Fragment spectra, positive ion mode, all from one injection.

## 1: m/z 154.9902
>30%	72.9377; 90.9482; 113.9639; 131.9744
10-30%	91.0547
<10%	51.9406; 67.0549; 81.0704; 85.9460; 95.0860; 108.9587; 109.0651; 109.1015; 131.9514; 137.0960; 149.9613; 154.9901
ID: Reads as inorganic or metal-containing ion. Confidence 0.80. tR 6.3 min.

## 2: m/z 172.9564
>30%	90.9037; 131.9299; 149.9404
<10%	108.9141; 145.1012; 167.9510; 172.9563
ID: Reads as inorganic or metal-containing ion. Confidence 0.80. tR 6.5 min.

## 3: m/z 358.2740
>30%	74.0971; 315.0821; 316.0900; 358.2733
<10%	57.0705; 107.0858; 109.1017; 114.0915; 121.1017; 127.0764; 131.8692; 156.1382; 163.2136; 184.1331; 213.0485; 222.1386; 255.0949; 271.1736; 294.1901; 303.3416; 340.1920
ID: Ion formula C23H36NO2+; adduct and structure open. This scan alone may not settle the call. Confidence 0.95. tR 6.5 min.
Peaks:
m/z 57.0705 C4H9+
m/z 74.0971 C4H12N+
m/z 107.0858 C8H11+
m/z 109.1017 C8H13+
m/z 114.0915 C6H12NO+
m/z 121.1017 C9H13+
m/z 127.0764 C7H11O2+
m/z 156.1382 C9H18NO+
m/z 184.1331 C10H18NO2+ (C13H18 lost)
m/z 358.2733 precursor

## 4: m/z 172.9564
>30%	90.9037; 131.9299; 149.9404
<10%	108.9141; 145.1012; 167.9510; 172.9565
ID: Reads as inorganic or metal-containing ion. Confidence 0.80. tR 6.2 min.

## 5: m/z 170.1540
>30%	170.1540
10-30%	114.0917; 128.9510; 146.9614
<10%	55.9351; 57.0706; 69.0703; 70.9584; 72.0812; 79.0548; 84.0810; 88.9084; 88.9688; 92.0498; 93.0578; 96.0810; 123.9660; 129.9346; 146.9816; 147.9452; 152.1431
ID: Ion formula C10H20NO+; adduct and structure open. May be an in-source fragment. tR 6.2 min.

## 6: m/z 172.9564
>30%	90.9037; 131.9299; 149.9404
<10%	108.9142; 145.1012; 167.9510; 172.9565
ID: Reads as inorganic or metal-containing ion. Confidence 0.80. tR 6.1 min.

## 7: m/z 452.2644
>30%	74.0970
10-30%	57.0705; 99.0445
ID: Ion formula probably C24H38NO7+. Confidence 0.66. tR 6.1 min.
Peaks:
m/z 57.0705 C4H9+
m/z 74.0970 C4H12N+
m/z 99.0445 C5H7O2+

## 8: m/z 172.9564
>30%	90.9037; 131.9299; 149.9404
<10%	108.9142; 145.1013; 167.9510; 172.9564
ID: Reads as inorganic or metal-containing ion. Confidence 0.80. tR 6.3 min.

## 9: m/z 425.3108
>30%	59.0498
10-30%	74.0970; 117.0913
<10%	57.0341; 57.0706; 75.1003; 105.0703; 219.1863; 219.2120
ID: Tentatively CC(O)COCC(C)OCC(C)OCC(C)OCC(C)OCC(C)OCC(C)O or a related isomer (C21H44O8, [M+H]+). Confidence 0.52. tR 6.2 min.
Structure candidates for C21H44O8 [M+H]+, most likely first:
0.30 PPG (7), CC(O)COC(C)COC(C)COC(C)COC(C)COC(C)COC(C)CO
0.04 CC(O)COCC(C)OCC(C)OCC(C)OCC(C)OCC(C)OCC(C)O
0.66 other
Peaks:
m/z 57.0341 C3H5O+
m/z 59.0498 C3H7O+
m/z 117.0913 C6H13O2+

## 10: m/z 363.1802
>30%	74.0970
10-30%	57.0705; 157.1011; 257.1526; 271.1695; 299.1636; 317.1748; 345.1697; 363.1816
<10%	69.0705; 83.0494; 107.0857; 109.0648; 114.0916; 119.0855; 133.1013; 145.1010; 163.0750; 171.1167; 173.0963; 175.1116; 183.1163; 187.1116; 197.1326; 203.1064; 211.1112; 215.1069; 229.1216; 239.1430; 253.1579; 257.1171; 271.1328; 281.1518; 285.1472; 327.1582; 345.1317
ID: Likely formula C20H26O6 ([M+H]+, ion C20H27O6+). tR 6.0 min.

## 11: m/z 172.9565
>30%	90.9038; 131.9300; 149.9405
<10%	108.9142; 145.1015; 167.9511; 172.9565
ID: Reads as inorganic or metal-containing ion. Confidence 0.80. tR 6.0 min.

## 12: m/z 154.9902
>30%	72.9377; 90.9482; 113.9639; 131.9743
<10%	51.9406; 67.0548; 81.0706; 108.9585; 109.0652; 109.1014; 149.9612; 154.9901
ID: Reads as inorganic or metal-containing ion. Confidence 0.80. tR 6.5 min.

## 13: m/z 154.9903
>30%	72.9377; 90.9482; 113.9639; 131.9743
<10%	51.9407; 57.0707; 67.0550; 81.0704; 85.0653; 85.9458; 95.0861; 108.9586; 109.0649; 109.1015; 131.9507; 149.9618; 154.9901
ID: Reads as inorganic or metal-containing ion. Confidence 0.80. tR 6.1 min.

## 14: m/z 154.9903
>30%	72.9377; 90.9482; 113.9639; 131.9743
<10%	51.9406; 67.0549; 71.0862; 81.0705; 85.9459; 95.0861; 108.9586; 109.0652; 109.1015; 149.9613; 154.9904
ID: Reads as inorganic or metal-containing ion. Confidence 0.80. tR 6.2 min.

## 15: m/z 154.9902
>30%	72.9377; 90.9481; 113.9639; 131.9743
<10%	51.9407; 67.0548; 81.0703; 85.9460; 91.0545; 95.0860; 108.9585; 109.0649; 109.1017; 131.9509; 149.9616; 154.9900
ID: Reads as inorganic or metal-containing ion. Confidence 0.80. tR 6.4 min.

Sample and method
Source given for the study: environmental samples
Mass spectrometer: Q Exactive
Study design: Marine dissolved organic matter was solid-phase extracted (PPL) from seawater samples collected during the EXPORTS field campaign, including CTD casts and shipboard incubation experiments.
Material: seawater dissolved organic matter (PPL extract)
Method: LC-MS/MS positive mode, Q Exactive
Setting: shipboard incubation experiment
Study: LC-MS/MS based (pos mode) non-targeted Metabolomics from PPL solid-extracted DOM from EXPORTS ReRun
Keywords: dom, EXPORTS, Marine Metabolomics
MassIVE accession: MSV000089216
